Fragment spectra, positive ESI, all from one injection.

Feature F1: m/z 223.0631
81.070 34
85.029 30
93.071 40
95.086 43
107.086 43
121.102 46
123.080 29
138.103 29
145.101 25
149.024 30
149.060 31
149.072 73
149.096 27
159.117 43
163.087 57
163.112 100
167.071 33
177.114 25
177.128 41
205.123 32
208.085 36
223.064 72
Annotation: By mass alone: 107.086 C8H11+, 95.086 C7H11+, 81.070 C6H9+. Retention time: 11.3 min.

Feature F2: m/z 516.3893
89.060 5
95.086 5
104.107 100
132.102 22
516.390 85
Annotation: [M+H]+ of C28H53NO7; a weak lead is LDGCC 18:1, CCCCCCCCC=CCCCCCCCC(=O)OCC(O)COC(OCC[N+](C)(C)C)C(=O)[O-] or something close to it. This scan alone may not settle the call. Retention time: 10.8 min.
Candidates for C28H53NO7 [M+H]+, with the chance of each: LDGCC 18:1, CCCCCCCCC=CCCCCCCCC(=O)OCC(O)COC(OCC[N+](C)(C)C)C(=O)[O-], p=0.59; not listed, p=0.41
Peak assignments: 95.086 = C7H11+; 104.107 = C5H14NO+; 132.102 = C6H14NO2+; 516.390 = precursor

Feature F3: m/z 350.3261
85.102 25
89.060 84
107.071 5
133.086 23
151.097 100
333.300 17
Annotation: [M+NH4]+ of C19H40O4; a weak lead is 2-[2-(2-tridecoxyethoxy)ethoxy]ethanol, CCCCCCCCCCCCCOCCOCCOCCO or something close to it. Likely class: Organooxygen compounds. Retention time: 10.9 min.
Candidates for C19H40O4 [M+NH4]+, with the chance of each: 2-[2-(2-tridecoxyethoxy)ethoxy]ethanol, CCCCCCCCCCCCCOCCOCCOCCO, p=0.57; not listed, p=0.43
Peak assignments: 85.102 = C6H13+; 107.071 = C4H11O3+; 151.097 = C6H15O4+; 333.300 = C19H41O4+

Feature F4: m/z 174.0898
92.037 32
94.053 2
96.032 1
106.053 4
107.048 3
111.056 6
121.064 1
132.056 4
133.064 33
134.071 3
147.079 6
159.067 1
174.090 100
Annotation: Neutral losses: HCN to 147.079. By mass alone: 134.071 C7H8N3+, 132.056 C7H6N3+. Retention time: 11.1 min.

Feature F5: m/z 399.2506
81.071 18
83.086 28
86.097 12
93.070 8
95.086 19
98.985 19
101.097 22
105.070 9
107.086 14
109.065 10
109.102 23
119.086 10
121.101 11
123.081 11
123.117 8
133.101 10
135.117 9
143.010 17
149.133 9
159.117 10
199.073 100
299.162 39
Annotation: By mass alone: 159.117 C12H15+, 149.133 C11H17+, 135.117 C10H15+, 123.117 C9H15+, 119.086 C9H11+, 109.102 C8H13+, 109.065 C7H9O+, 107.086 C8H11+, 105.070 C8H9+, 101.097 C6H13O+, 95.086 C7H11+, 93.070 C7H9+, 86.097 C5H12N+. Retention time: 10.6 min.

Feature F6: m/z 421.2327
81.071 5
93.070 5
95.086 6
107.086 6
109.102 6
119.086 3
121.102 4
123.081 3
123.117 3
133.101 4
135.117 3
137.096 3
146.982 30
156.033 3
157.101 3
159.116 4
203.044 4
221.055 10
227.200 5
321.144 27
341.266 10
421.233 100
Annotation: Tentatively Tri(butoxyethyl)phosphate, CCCCOCCOP(=O)(OCCOCCCC)OCCOCCCC (C18H39O7P, [M+Na]+). Likely class: Organic phosphoric acids and derivatives. Retention time: 10.6 min.
Candidates for C18H39O7P [M+Na]+, with the chance of each: Tri(butoxyethyl)phosphate, CCCCOCCOP(=O)(OCCOCCCC)OCCOCCCC, p=0.68; not listed, p=0.32
Peak assignments: 81.071 = C6H9+; 93.070 = C7H9+; 95.086 = C7H11+; 107.086 = C8H11+; 109.102 = C8H13+; 119.086 = C9H11+; 123.117 = C9H15+; 135.117 = C10H15+; 137.096 = C9H13O+; 146.982 = C2H5NaO4P+; 157.101 = C12H13+; 159.116 = C12H15+; 203.044 = C6H13NaO4P+; 221.055 = C6H15NaO5P+; 227.200 = C14H27O2+; 321.144 = C12H27NaO6P+; 421.233 = precursor

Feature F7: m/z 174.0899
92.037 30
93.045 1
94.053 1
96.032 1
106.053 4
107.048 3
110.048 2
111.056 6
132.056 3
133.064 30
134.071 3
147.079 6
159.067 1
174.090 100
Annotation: Neutral losses: HCN to 147.079. By mass alone: 134.071 C7H8N3+, 132.056 C7H6N3+. Retention time: 11.2 min.

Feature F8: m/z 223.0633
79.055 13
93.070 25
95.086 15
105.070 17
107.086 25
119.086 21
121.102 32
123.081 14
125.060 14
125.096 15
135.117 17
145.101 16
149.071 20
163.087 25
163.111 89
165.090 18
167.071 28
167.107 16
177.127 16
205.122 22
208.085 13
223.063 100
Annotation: By mass alone: 125.096 C8H13O+, 119.086 C9H11+, 107.086 C8H11+, 105.070 C8H9+, 95.086 C7H11+, 93.070 C7H9+. Retention time: 10.9 min.

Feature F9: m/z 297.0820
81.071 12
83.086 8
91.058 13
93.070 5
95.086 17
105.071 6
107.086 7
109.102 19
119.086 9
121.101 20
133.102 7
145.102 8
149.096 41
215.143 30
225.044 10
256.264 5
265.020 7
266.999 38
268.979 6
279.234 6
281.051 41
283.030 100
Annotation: Reads as metal adduct ion. Retention time: 10.9 min.

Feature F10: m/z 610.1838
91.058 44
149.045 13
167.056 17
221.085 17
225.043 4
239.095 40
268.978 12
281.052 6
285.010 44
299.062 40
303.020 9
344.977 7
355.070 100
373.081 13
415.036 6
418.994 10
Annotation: Reads as siloxane background ion. Retention time: 11.2 min.

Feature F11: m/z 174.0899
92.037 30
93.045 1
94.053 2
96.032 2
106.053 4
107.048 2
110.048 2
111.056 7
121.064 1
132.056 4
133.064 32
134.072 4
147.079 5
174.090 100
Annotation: Neutral losses: HCN to 147.079. By mass alone: 134.072 C7H8N3+, 132.056 C7H6N3+. Retention time: 11.0 min.

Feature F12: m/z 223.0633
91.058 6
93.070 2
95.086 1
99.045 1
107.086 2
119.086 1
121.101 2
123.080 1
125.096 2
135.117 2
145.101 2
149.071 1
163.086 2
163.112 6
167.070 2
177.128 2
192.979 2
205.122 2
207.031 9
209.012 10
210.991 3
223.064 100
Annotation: By mass alone: 163.086 C9H11N2O+, 125.096 C8H13O+, 119.086 C9H11+, 107.086 C8H11+, 99.045 C5H7O2+, 93.070 C7H9+. Retention time: 10.8 min.

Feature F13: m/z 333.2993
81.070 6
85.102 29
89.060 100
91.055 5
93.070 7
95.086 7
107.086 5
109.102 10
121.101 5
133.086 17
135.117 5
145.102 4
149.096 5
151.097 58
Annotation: [M+H]+ of C19H40O4; a weak lead is 2-[2-(2-tridecoxyethoxy)ethoxy]ethanol, CCCCCCCCCCCCCOCCOCCOCCO or something close to it. Likely class: Organooxygen compounds. Retention time: 11.0 min.
Candidates for C19H40O4 [M+H]+, with the chance of each: 2-[2-(2-tridecoxyethoxy)ethoxy]ethanol, CCCCCCCCCCCCCOCCOCCOCCO, p=0.59; 2-[2-[2-(11-methyldodecoxy)ethoxy]ethoxy]ethanol, CC(C)CCCCCCCCCCOCCOCCOCCO, p=0.04; not listed, p=0.37
Peak assignments: 81.070 = C6H9+; 85.102 = C6H13+; 91.055 = C7H7+; 93.070 = C7H9+; 95.086 = C7H11+; 107.086 = C8H11+; 109.102 = C8H13+; 135.117 = C10H15+; 151.097 = C6H15O4+

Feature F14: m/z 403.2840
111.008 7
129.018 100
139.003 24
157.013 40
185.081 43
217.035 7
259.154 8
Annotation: Composition C25H39O4+; not identified further. This scan alone may not settle the call. Retention time: 10.7 min.
Peak assignments: 111.008 = C5H3O3+; 129.018 = C5H5O4+; 185.081 = C9H13O4+

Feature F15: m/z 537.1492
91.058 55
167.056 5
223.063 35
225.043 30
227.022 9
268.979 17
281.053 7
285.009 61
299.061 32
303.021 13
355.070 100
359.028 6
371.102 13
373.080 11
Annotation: Reads as siloxane background ion. Retention time: 11.2 min.

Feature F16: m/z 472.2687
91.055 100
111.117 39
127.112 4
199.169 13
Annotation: [M+NH4]+ of C27H34O6; a weak lead is CC(C)C(=O)OCC(C)(C)C(OC(=O)c1ccccc1C(=O)OCc1ccccc1)C(C)C or something close to it. Likely class: Benzene and substituted derivatives. Retention time: 11.1 min.
Candidates for C27H34O6 [M+NH4]+, with the chance of each: CC(C)C(=O)OCC(C)(C)C(OC(=O)c1ccccc1C(=O)OCc1ccccc1)C(C)C, p=0.55; CCC(OC(=O)c1ccccc1C(=O)OCc1ccccc1)C(C)C(C)(C)OC(=O)C(C)C, p=0.03; not listed, p=0.42
Peak assignments: 91.055 = C7H7+; 111.117 = C8H15+; 127.112 = C8H15O+; 199.169 = C12H23O2+

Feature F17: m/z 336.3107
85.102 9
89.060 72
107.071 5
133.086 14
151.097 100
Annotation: Likely Triethylene Glycol Monododecyl Ether, CCCCCCCCCCCCOCCOCCOCCO or a close isomer (C18H38O4, [M+NH4]+). Likely class: Organooxygen compounds. Retention time: 10.8 min.
Candidates for C18H38O4 [M+NH4]+, with the chance of each: Triethylene Glycol Monododecyl Ether, CCCCCCCCCCCCOCCOCCOCCO, p=0.71; 2-[2-[2-(10-methylundecoxy)ethoxy]ethoxy]ethanol, CC(C)CCCCCCCCCOCCOCCOCCO, p=0.06; 2-[2-[2-(3-methylundecoxy)ethoxy]ethoxy]ethanol, CCCCCCCCC(C)CCOCCOCCOCCO, p=0.05; 2-[2-[2-(9-methylundecoxy)ethoxy]ethoxy]ethanol, CCC(C)CCCCCCCCOCCOCCOCCO, p=0.04; 2-[2-[2-(5-methylundecoxy)ethoxy]ethoxy]ethanol, CCCCCCC(C)CCCCOCCOCCOCCO, p=0.03; not listed, p=0.11
Peak assignments: 85.102 = C6H13+; 107.071 = C4H11O3+; 151.097 = C6H15O4+

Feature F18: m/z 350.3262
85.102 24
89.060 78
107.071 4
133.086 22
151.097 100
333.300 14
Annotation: [M+NH4]+ of C19H40O4; a weak lead is 2-[2-(2-tridecoxyethoxy)ethoxy]ethanol, CCCCCCCCCCCCCOCCOCCOCCO or something close to it. Likely class: Organooxygen compounds. Retention time: 11.0 min.
Candidates for C19H40O4 [M+NH4]+, with the chance of each: 2-[2-(2-tridecoxyethoxy)ethoxy]ethanol, CCCCCCCCCCCCCOCCOCCOCCO, p=0.57; not listed, p=0.43
Peak assignments: 85.102 = C6H13+; 107.071 = C4H11O3+; 151.097 = C6H15O4+; 333.300 = C19H41O4+

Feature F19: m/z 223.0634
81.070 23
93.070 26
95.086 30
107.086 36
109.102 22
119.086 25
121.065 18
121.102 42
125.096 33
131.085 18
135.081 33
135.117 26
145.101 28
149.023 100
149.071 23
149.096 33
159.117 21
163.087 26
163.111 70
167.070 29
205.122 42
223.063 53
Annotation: By mass alone: 131.085 C10H11+, 125.096 C8H13O+, 121.065 C8H9O+, 119.086 C9H11+, 107.086 C8H11+, 95.086 C7H11+, 93.070 C7H9+, 81.070 C6H9+. Retention time: 10.5 min.

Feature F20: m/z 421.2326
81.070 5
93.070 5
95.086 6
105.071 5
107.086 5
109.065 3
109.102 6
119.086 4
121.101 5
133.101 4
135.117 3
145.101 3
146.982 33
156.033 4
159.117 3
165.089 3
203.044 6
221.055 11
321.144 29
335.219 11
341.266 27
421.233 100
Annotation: [M+Na]+ of C18H39O7P, probably Tri(butoxyethyl)phosphate, CCCCOCCOP(=O)(OCCOCCCC)OCCOCCCC. This scan alone may not settle the call. Retention time: 10.5 min.
Candidates for C18H39O7P [M+Na]+, with the chance of each: Tri(butoxyethyl)phosphate, CCCCOCCOP(=O)(OCCOCCCC)OCCOCCCC, p=0.72; tris[2-(2-methylpropoxy)ethyl] phosphate, CC(C)COCCOP(=O)(OCCOCC(C)C)OCCOCC(C)C, p=0.06; tris(6-hydroxyhexyl) phosphate, O=P(OCCCCCCO)(OCCCCCCO)OCCCCCCO, p=0.04; not listed, p=0.18
Peak assignments: 81.070 = C6H9+; 93.070 = C7H9+; 95.086 = C7H11+; 105.071 = C8H9+; 107.086 = C8H11+; 109.065 = C7H9O+; 109.102 = C8H13+; 119.086 = C9H11+; 135.117 = C10H15+; 146.982 = C2H5NaO4P+; 159.117 = C12H15+; 203.044 = C6H13NaO4P+; 221.055 = C6H15NaO5P+; 321.144 = C12H27NaO6P+; 341.266 = C18H38NaO4+; 421.233 = precursor

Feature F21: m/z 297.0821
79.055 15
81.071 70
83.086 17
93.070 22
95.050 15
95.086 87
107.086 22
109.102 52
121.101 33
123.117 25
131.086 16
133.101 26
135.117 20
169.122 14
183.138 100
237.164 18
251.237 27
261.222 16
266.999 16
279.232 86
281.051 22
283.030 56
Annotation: By mass alone: 95.086 C7H11+, 95.050 C6H7O+, 93.070 C7H9+. Retention time: 10.5 min.

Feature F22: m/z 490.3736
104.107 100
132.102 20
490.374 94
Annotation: Likely LDGCC 16:0, CCCCCCCCCCCCCCCC(=O)OCC(O)COC(OCC[N+](C)(C)C)C(=O)[O-] or a close isomer (C26H51NO7, [M+H]+). Retention time: 10.5 min.
Candidates for C26H51NO7 [M+H]+, with the chance of each: LDGCC 16:0, CCCCCCCCCCCCCCCC(=O)OCC(O)COC(OCC[N+](C)(C)C)C(=O)[O-], p=0.84; not listed, p=0.16
Peak assignments: 104.107 = C5H14NO+; 132.102 = C6H14NO2+; 490.374 = precursor

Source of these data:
Source given for the study: environmental samples
MS platform: Q Exactive
Material: seawater dissolved organic matter
Extract: PPL solid-phase extraction
Title: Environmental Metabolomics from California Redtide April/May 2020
